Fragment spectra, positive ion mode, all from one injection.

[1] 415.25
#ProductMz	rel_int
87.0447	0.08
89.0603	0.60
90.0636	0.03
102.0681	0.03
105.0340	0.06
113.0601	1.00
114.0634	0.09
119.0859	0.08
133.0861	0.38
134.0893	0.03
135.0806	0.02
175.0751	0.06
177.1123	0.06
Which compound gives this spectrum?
Small ions: 119.0859 C9H11+, 113.0601 C6H9O2+, 89.0603 C4H9O2+, 87.0447 C4H7O2+. Possible markers: 89.0603 (polyethylene glycol unit). No formula scored well. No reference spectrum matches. tR 510 s.

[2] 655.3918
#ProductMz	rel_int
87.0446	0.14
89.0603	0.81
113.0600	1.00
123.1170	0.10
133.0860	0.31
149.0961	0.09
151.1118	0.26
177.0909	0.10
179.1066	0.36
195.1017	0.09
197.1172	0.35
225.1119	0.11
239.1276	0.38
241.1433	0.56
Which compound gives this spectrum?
Small ions: 123.1170 C9H15+, 113.0600 C6H9O2+, 89.0603 C4H9O2+, 87.0446 C4H7O2+. Possible markers: 89.0603 (polyethylene glycol unit). No formula scored well. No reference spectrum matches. tR 510 s.

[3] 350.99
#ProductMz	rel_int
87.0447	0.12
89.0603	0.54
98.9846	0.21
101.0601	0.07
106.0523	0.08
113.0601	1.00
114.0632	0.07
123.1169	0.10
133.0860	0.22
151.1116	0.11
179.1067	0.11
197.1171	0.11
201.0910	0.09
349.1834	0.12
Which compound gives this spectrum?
Small ions: 123.1169 C9H15+, 113.0601 C6H9O2+, 101.0601 C5H9O2+, 89.0603 C4H9O2+, 87.0447 C4H7O2+. Possible markers: 89.0603 (polyethylene glycol unit). No formula scored well. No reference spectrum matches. tR 510 s.

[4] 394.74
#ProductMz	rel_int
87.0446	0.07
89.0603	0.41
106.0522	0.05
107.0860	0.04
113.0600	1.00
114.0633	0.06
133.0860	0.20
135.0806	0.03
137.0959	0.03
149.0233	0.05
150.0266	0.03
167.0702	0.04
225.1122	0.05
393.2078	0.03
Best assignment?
Small ions: 113.0600 C6H9O2+, 89.0603 C4H9O2+, 87.0446 C4H7O2+. Possible markers: 89.0603 (polyethylene glycol unit). No formula scored well. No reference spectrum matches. tR 511 s.

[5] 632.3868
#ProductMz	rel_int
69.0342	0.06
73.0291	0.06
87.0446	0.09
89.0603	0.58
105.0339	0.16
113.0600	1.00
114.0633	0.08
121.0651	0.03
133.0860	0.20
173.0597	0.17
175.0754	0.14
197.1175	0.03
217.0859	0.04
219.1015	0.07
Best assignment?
Small ions: 113.0600 C6H9O2+, 89.0603 C4H9O2+, 87.0446 C4H7O2+, 73.0291 C3H5O2+, 69.0342 C4H5O+. Possible markers: 89.0603 (polyethylene glycol unit). No formula scored well. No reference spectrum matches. tR 512 s.

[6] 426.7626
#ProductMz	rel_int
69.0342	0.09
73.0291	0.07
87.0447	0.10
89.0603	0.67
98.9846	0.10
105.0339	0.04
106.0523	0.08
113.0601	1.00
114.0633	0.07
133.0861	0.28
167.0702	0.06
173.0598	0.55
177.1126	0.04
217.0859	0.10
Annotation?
Small ions: 113.0601 C6H9O2+, 89.0603 C4H9O2+, 87.0447 C4H7O2+, 73.0291 C3H5O2+, 69.0342 C4H5O+. Possible markers: 89.0603 (polyethylene glycol unit). No formula scored well. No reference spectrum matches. tR 512 s.

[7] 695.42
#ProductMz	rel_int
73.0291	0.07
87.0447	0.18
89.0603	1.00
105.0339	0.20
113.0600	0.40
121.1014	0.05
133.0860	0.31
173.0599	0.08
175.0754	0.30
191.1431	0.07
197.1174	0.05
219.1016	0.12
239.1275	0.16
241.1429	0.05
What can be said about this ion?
Small ions: 113.0600 C6H9O2+, 89.0603 C4H9O2+, 87.0447 C4H7O2+, 73.0291 C3H5O2+. Possible markers: 89.0603 (polyethylene glycol unit). No formula scored well. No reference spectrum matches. tR 512 s.

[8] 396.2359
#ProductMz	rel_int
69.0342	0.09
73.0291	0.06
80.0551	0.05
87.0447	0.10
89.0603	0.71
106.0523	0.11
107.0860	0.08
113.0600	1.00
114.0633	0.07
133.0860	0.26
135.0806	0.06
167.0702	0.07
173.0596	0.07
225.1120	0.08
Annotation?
Small ions: 113.0600 C6H9O2+, 107.0860 C8H11+, 89.0603 C4H9O2+, 87.0447 C4H7O2+, 73.0291 C3H5O2+, 69.0342 C4H5O+. Possible markers: 89.0603 (polyethylene glycol unit). No formula scored well. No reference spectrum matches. tR 513 s.

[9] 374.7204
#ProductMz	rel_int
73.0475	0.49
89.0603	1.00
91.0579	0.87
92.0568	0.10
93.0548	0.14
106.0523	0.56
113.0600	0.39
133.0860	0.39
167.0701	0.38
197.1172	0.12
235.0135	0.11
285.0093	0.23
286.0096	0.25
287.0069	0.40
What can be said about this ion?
Small ions: 113.0600 C6H9O2+, 93.0548 C3H9O3+, 89.0603 C4H9O2+. Possible markers: 89.0603 (polyethylene glycol unit). No formula scored well. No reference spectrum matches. tR 513 s.

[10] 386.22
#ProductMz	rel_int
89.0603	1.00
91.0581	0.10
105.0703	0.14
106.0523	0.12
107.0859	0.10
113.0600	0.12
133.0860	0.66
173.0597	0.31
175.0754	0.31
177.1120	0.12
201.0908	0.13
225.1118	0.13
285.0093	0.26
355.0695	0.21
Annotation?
Small ions: 113.0600 C6H9O2+, 107.0859 C8H11+, 105.0703 C8H9+, 89.0603 C4H9O2+. Possible markers: 89.0603 (polyethylene glycol unit). No formula scored well. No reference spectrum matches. tR 513 s.

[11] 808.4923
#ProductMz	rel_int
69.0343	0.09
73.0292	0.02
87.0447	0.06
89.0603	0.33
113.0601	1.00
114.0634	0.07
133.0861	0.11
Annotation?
Small ions: 113.0601 C6H9O2+, 89.0603 C4H9O2+, 87.0447 C4H7O2+, 69.0343 C4H5O+. Possible markers: 89.0603 (polyethylene glycol unit). No formula scored well. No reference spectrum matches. tR 514 s.

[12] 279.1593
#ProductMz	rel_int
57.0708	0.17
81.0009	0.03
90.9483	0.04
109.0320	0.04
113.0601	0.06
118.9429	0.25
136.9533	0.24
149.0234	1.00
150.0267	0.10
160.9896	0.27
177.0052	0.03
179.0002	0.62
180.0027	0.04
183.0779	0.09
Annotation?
Small ions: 113.0601 C6H9O2+, 57.0708 C4H9+. No formula scored well. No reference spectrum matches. tR 514 s.

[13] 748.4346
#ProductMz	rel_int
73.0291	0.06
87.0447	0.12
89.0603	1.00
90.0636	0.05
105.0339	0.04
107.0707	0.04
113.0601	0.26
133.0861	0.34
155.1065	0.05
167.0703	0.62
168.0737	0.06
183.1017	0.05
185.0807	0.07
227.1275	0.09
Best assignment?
Small ions: 113.0601 C6H9O2+, 89.0603 C4H9O2+, 87.0447 C4H7O2+, 73.0291 C3H5O2+. Possible markers: 89.0603 (polyethylene glycol unit). No formula scored well. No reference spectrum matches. tR 514 s.

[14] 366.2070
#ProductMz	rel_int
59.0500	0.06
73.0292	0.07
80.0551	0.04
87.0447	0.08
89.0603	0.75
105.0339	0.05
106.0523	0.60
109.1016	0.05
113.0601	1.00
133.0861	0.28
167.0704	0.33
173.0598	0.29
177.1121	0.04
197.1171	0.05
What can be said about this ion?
Small ions: 113.0601 C6H9O2+, 89.0603 C4H9O2+, 87.0447 C4H7O2+, 73.0292 C3H5O2+, 59.0500 C3H7O+. Possible markers: 89.0603 (polyethylene glycol unit). No formula scored well. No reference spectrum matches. tR 514 s.

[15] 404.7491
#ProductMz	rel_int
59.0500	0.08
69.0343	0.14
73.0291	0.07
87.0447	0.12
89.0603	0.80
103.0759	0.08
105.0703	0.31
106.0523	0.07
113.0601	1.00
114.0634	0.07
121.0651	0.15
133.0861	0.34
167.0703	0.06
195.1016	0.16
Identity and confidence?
Small ions: 121.0651 C8H9O+, 113.0601 C6H9O2+, 105.0703 C8H9+, 103.0759 C5H11O2+, 89.0603 C4H9O2+, 87.0447 C4H7O2+, 69.0343 C4H5O+, 59.0500 C3H7O+. Possible markers: 89.0603 (polyethylene glycol unit). No formula scored well. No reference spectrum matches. tR 515 s.

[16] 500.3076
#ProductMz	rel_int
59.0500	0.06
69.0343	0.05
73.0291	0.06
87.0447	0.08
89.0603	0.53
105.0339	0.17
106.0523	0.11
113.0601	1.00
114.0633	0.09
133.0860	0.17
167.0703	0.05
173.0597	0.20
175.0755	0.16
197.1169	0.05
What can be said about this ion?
Small ions: 113.0601 C6H9O2+, 89.0603 C4H9O2+, 87.0447 C4H7O2+, 73.0291 C3H5O2+, 69.0343 C4H5O+, 59.0500 C3H7O+. Possible markers: 89.0603 (polyethylene glycol unit). No formula scored well. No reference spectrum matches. tR 515 s.

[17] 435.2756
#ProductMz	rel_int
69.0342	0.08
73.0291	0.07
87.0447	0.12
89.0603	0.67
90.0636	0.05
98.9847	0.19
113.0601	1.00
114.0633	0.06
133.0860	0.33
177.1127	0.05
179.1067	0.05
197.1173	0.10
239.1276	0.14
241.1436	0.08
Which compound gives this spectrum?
Small ions: 113.0601 C6H9O2+, 89.0603 C4H9O2+, 87.0447 C4H7O2+, 73.0291 C3H5O2+, 69.0342 C4H5O+. Possible markers: 89.0603 (polyethylene glycol unit). No formula scored well. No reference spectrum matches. tR 515 s.

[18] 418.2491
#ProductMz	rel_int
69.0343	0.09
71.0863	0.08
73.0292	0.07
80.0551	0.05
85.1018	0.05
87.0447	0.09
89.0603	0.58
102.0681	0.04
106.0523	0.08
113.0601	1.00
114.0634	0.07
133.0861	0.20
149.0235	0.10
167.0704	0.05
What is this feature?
Small ions: 113.0601 C6H9O2+, 89.0603 C4H9O2+, 87.0447 C4H7O2+, 73.0292 C3H5O2+, 71.0863 C5H11+, 69.0343 C4H5O+. Possible markers: 89.0603 (polyethylene glycol unit). No formula scored well. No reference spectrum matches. tR 515 s.

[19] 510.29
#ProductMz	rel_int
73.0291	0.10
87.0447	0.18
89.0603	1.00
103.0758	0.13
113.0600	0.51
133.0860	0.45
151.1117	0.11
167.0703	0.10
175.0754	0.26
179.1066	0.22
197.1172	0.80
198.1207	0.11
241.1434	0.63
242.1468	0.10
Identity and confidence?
Small ions: 113.0600 C6H9O2+, 103.0758 C5H11O2+, 89.0603 C4H9O2+, 87.0447 C4H7O2+, 73.0291 C3H5O2+. Possible markers: 89.0603 (polyethylene glycol unit). No formula scored well. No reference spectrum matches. tR 517 s.

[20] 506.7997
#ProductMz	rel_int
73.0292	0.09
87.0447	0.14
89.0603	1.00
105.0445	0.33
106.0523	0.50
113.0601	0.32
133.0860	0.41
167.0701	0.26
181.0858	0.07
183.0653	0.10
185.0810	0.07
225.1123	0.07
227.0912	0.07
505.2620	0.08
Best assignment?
Small ions: 113.0601 C6H9O2+, 89.0603 C4H9O2+, 87.0447 C4H7O2+, 73.0292 C3H5O2+. Possible markers: 89.0603 (polyethylene glycol unit). No formula scored well. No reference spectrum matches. tR 517 s.

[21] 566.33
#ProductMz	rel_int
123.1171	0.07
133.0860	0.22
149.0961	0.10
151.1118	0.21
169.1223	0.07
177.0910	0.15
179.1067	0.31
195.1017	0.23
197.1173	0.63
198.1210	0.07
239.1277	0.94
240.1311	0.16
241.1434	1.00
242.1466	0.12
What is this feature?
Small ions: 123.1171 C9H15+. No formula scored well. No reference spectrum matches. tR 517 s.

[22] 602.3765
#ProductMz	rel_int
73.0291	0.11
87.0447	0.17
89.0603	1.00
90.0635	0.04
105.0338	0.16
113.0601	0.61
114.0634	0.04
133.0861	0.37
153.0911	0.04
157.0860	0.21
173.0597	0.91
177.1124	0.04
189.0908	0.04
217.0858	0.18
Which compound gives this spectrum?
Small ions: 113.0601 C6H9O2+, 89.0603 C4H9O2+, 87.0447 C4H7O2+, 73.0291 C3H5O2+. Possible markers: 89.0603 (polyethylene glycol unit). No formula scored well. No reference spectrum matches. tR 517 s.

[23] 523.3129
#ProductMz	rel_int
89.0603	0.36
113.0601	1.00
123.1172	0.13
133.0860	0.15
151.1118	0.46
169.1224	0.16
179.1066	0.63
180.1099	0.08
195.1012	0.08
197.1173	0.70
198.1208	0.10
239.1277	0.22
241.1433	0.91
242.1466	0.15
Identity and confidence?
Small ions: 123.1172 C9H15+, 113.0601 C6H9O2+, 89.0603 C4H9O2+. Possible markers: 89.0603 (polyethylene glycol unit). No formula scored well. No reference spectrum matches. tR 518 s.

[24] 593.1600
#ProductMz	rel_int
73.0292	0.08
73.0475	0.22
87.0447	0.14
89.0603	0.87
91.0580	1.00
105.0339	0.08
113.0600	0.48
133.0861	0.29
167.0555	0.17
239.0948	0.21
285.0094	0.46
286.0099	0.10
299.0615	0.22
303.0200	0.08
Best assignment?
Small ions: 113.0600 C6H9O2+, 89.0603 C4H9O2+, 87.0447 C4H7O2+, 73.0292 C3H5O2+. Possible markers: 89.0603 (polyethylene glycol unit). No formula scored well. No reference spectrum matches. tR 518 s.

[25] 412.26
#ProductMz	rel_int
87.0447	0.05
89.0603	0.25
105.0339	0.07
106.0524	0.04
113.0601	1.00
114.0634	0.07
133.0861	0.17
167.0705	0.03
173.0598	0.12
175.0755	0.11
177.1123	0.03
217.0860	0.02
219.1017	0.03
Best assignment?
Small ions: 113.0601 C6H9O2+, 89.0603 C4H9O2+, 87.0447 C4H7O2+. Possible markers: 89.0603 (polyethylene glycol unit). No formula scored well. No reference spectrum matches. tR 519 s.

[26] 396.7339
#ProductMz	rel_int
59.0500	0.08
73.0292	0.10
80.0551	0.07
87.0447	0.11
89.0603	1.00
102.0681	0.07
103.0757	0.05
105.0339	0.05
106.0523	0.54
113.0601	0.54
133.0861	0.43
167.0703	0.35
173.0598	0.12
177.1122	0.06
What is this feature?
Small ions: 113.0601 C6H9O2+, 89.0603 C4H9O2+, 87.0447 C4H7O2+, 73.0292 C3H5O2+, 59.0500 C3H7O+. Possible markers: 89.0603 (polyethylene glycol unit). No formula scored well. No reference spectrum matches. tR 524 s.

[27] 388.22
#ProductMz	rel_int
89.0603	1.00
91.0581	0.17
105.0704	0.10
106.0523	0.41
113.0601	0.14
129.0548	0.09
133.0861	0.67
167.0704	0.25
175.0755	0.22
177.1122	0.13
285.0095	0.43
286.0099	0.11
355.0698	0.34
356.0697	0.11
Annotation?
Small ions: 113.0601 C6H9O2+, 105.0704 C8H9+, 89.0603 C4H9O2+. Possible markers: 89.0603 (polyethylene glycol unit). No formula scored well. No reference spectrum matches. tR 525 s.

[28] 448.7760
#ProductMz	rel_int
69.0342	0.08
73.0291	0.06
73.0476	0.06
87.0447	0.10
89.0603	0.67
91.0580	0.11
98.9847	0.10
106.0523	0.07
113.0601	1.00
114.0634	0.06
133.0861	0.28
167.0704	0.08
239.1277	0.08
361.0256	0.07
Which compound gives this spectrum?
Small ions: 113.0601 C6H9O2+, 89.0603 C4H9O2+, 87.0447 C4H7O2+, 73.0291 C3H5O2+, 69.0342 C4H5O+. Possible markers: 89.0603 (polyethylene glycol unit). No formula scored well. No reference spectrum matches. tR 525 s.

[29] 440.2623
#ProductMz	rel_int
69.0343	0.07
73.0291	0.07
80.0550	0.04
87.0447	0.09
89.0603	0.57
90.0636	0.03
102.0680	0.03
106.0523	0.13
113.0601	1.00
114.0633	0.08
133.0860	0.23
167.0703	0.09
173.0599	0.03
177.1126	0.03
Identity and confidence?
Small ions: 113.0601 C6H9O2+, 89.0603 C4H9O2+, 87.0447 C4H7O2+, 73.0291 C3H5O2+, 69.0343 C4H5O+. Possible markers: 89.0603 (polyethylene glycol unit). No formula scored well. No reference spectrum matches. tR 526 s.

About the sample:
Source: Theonella swinhoei
MS platform: Q Exactive
Preparation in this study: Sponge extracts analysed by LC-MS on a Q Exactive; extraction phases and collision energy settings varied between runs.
Project: Theonella swinhoei (white chemotype)
